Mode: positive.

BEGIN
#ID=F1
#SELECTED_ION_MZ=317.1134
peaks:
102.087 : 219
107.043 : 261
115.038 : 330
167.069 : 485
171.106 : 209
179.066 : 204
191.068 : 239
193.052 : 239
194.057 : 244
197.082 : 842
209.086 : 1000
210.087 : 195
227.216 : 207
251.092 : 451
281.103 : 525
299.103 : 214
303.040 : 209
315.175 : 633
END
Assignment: Neutral losses: H2O to 299.103. No confident formula. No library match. Observed at 133 s.

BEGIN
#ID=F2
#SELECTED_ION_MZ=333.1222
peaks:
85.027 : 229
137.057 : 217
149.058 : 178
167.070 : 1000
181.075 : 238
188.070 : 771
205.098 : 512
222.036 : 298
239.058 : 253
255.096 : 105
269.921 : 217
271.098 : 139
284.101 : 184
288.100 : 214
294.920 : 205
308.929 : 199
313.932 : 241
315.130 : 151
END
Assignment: Neutral losses: CH3NO to 288.100. No confident formula. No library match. Observed at 135 s.

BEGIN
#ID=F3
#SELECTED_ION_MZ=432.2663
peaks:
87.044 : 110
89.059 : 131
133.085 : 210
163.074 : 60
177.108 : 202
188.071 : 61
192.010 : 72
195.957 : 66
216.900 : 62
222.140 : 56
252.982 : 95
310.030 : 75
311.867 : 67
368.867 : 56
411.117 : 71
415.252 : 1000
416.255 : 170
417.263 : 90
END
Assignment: Low-mass fragments fit 89.059 C4H9O2+, 87.044 C4H7O2+. No confident formula. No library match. Observed at 156 s.

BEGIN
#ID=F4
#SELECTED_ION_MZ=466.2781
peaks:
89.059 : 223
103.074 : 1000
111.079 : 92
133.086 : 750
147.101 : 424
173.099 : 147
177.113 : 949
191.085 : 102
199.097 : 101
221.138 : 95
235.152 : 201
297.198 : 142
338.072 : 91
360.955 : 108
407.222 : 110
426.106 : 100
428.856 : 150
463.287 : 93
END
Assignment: Low-mass fragments fit 89.059 C4H9O2+. No confident formula. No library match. Observed at 214 s.

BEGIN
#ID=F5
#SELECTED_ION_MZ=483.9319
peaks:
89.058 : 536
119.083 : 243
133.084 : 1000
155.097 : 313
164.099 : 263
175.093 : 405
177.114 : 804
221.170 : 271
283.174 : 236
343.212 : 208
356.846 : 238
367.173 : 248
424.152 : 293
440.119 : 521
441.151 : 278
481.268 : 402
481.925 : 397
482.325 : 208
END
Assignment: Low-mass fragments fit 89.058 C4H9O2+. No confident formula. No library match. Observed at 226 s.

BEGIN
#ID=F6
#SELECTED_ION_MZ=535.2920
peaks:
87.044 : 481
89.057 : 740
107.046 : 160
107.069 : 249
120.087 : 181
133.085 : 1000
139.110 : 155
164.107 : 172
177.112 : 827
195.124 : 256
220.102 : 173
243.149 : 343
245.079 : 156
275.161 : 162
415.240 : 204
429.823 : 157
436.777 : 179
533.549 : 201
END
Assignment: Low-mass fragments fit 107.069 C4H11O3+, 87.044 C4H7O2+. No confident formula. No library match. Observed at 231 s.

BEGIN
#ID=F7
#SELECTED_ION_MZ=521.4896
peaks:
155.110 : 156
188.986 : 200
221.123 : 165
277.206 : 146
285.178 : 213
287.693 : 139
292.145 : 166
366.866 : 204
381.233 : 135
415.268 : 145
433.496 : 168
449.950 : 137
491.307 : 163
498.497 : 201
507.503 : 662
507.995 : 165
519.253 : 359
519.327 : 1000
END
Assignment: No confident formula. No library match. Observed at 259 s.

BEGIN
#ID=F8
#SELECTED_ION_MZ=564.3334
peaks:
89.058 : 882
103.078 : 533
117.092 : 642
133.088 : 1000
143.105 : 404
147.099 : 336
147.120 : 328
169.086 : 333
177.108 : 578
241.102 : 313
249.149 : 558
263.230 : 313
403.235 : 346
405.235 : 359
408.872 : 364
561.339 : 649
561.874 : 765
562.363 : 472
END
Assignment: Low-mass fragments fit 89.058 C4H9O2+. No confident formula. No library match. Observed at 317 s.

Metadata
Source: Homo sapiens
Instrument: maXis
Preparation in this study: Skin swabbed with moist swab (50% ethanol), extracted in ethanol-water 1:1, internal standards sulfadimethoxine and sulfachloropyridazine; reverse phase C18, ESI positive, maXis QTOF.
Method: C18 reverse phase, ESI positive, maXis
Extract: ethanol-water 1:1
Clinical group: healthy
Material: facial skin swab
Data set: Shiseido skin samples
Keywords: skin, beauty products
